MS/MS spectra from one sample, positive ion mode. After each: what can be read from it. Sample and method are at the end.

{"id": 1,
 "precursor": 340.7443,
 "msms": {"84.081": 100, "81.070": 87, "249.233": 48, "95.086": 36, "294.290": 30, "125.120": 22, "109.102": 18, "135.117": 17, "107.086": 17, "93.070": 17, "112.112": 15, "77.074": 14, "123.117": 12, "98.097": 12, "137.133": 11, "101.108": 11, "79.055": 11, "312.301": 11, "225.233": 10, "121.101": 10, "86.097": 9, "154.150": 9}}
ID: Small ions: 137.133 C10H17+, 135.117 C10H15+, 123.117 C9H15+, 121.101 C9H13+, 112.112 C7H14N+, 109.102 C8H13+, 107.086 C8H11+, 101.108 C5H13N2+, 98.097 C6H12N+, 95.086 C7H11+, 93.070 C7H9+, 86.097 C5H12N+, 84.081 C5H10N+, 81.070 C6H9+, 79.055 C6H7+. Possible markers: 84.081 (lysine or pipecolate immonium). Eluted at 8.2 min.

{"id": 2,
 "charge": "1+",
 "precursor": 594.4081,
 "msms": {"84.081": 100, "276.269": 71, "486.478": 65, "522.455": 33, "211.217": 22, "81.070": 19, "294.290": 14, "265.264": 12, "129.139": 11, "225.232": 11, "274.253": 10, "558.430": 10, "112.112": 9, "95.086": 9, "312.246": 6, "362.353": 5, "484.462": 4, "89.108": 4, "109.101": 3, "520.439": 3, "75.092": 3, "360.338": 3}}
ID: Small ions: 129.139 C7H17N2+, 112.112 C7H14N+, 95.086 C7H11+, 84.081 C5H10N+, 81.070 C6H9+. Possible markers: 84.081 (lysine or pipecolate immonium). Eluted at 8.2 min.

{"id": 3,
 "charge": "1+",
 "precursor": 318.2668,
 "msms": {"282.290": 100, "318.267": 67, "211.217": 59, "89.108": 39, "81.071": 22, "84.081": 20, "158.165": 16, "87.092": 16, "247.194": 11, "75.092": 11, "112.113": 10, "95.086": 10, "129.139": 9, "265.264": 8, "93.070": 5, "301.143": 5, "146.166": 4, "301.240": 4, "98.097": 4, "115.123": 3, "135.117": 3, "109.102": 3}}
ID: Precursor loses HCl to 282.290. Small ions: 158.165 C8H20N3+, 129.139 C7H17N2+, 112.113 C7H14N+, 95.086 C7H11+, 89.108 C4H13N2+, 87.092 C4H11N2+, 84.081 C5H10N+, 81.071 C6H9+, 75.092 C3H11N2+. Possible markers: 84.081 (lysine or pipecolate immonium). Eluted at 8.3 min.

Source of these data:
Source given for the study: environmental samples
Acquired on: Q Exactive
Preparation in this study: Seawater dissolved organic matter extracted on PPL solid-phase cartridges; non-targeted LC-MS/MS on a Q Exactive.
Extract: PPL solid-phase extraction
Material: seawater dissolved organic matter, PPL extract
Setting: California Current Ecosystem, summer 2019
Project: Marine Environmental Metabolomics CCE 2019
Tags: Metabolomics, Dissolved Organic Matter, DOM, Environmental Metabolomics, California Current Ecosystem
